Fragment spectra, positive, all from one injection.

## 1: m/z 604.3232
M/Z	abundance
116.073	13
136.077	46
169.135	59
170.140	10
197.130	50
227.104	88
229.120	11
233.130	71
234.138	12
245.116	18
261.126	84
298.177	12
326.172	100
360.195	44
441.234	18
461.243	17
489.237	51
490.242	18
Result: [M+H]+ of C29H42N6O8; a weak lead is CC(C)C(N)C(=O)N1CCCC1C(=O)NC(Cc1ccc(O)cc1)C(=O)N1CCCC1C(=O)NC(CCC(N)=O)C(=O)O or something close to it. The selected precursor is its M+1 isotope peak. tR 2.3 min.

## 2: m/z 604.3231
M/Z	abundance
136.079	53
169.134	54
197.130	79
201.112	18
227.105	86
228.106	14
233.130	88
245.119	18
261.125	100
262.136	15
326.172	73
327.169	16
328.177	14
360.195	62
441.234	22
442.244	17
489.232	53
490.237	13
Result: [M+H]+ of C29H42N6O8; a weak lead is CC(C)C(N)C(=O)N1CCCC1C(=O)NC(Cc1ccc(O)cc1)C(=O)N1CCCC1C(=O)NC(CCC(N)=O)C(=O)O or something close to it. The selected precursor is its M+1 isotope peak. tR 2.3 min.

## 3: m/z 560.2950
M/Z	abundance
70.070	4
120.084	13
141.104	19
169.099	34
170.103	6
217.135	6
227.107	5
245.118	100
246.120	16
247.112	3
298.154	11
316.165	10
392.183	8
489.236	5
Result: Ion C24H42N5O10+, likely [M+H]+ of C24H41N5O10; structure open. Class: Polypeptides. A better scan would help confirm this. tR 2.3 min.
Fragment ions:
- 169.099 C13H13+
- 217.135 C13H17N2O+
- 227.107 C15H15O2+
- 245.118 C15H17O3+
- 316.165 C12H22N5O5+
- 489.236 C24H33N4O7+ loss of H9NO3
Ranked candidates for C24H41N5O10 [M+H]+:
- CCC(C)C(NC(=O)C(CCC(=O)O)NC(=O)C(N)C(C)O)C(=O)N1CCCC1C(=O)NC(C(=O)O)C(C)O (in silico) (0.10)
- CC(C)CC(NC(=O)C(CCC(=O)O)NC(=O)C(N)C(C)O)C(=O)N1CCCC1C(=O)NC(C(=O)O)C(C)O (in silico) (0.06)
- something else (0.84)

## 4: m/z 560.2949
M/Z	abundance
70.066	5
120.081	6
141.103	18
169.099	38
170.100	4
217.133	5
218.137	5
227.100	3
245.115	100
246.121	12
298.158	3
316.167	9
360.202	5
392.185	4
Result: Ion C24H42N5O10+, likely [M+H]+ of C24H41N5O10; structure open. Class: Polypeptides. A better scan would help confirm this. tR 2.4 min.
Fragment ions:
- 70.066 C4H8N+
- 120.081 C8H10N+
- 141.103 C7H13N2O+
- 169.099 C8H13N2O2+
- 217.133 C13H17N2O+
Ranked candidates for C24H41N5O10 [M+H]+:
- CCC(C)C(NC(=O)C(CCC(=O)O)NC(=O)C(N)C(C)O)C(=O)N1CCCC1C(=O)NC(C(=O)O)C(C)O (in silico) (0.10)
- CC(C)CC(NC(=O)C(CCC(=O)O)NC(=O)C(N)C(C)O)C(=O)N1CCCC1C(=O)NC(C(=O)O)C(C)O (in silico) (0.06)
- something else (0.84)

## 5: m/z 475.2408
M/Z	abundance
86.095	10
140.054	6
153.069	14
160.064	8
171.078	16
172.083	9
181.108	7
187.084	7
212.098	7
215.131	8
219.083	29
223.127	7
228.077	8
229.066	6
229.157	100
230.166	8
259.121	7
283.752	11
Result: Tentative composition C20H35N4O9+. The call may need more than this one scan. tR 2.5 min.
Fragment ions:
- 86.095 C5H12N+
- 153.069 C12H9+
- 171.078 C7H11N2O3+
- 223.127 C8H19N2O5+
- 228.077 C12H10N3O2+
- 230.166 C14H20N3+

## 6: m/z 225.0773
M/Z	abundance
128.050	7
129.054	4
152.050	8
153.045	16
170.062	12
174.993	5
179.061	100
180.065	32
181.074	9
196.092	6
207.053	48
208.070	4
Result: Tentative composition C12H9N4O+. tR 2.9 min.

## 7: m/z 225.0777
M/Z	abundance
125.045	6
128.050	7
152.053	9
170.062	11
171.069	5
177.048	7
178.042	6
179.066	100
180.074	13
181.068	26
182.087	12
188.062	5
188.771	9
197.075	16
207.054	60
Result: Tentative composition C12H9N4O+. A better scan would help confirm this. Much of the strong signal is not assigned to this ion. tR 3.0 min.

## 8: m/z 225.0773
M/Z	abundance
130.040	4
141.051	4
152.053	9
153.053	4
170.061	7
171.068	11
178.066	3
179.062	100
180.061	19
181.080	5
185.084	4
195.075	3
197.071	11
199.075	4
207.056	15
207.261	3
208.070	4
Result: Tentative composition C12H9N4O+. A better scan would help confirm this. tR 3.0 min.

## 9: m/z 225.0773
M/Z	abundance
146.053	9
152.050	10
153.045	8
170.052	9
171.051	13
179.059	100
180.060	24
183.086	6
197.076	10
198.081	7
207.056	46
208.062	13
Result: Tentative composition C12H9N4O+. A better scan would help confirm this. tR 3.2 min.

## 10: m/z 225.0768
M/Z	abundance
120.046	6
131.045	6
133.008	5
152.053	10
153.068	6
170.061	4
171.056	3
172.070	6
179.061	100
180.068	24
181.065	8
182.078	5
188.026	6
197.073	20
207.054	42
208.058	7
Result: Tentative composition C12H9N4O+. tR 3.2 min.

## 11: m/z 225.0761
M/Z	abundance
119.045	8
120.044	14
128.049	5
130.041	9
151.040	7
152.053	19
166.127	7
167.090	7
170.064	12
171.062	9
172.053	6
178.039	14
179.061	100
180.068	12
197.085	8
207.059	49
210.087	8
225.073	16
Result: Tentative composition C12H9N4O+. A better scan would help confirm this. tR 3.2 min.

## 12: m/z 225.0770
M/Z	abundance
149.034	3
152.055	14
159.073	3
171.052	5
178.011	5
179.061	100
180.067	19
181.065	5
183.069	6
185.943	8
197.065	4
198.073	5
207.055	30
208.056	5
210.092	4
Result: Tentative composition C12H9N4O+. tR 3.3 min.

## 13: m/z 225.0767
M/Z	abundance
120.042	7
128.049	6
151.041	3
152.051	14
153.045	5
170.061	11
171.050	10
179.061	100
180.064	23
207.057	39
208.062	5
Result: Tentative composition C12H9N4O+. tR 3.4 min.

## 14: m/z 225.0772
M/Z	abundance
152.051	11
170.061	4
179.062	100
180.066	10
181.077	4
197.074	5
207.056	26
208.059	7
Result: Tentative composition C12H9N4O+. tR 3.4 min.

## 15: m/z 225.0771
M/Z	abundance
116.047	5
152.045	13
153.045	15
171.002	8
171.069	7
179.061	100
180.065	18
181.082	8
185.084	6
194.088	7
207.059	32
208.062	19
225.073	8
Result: Tentative composition C11H13O5+. A better scan would help confirm this. Much of the strong signal is not assigned to this ion. tR 3.5 min.

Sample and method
Species: Pseudomonas aeruginosa
Acquired on: microTOF LC
Run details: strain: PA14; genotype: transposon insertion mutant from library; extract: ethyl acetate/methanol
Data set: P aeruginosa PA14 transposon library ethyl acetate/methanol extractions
Tags: proteomics
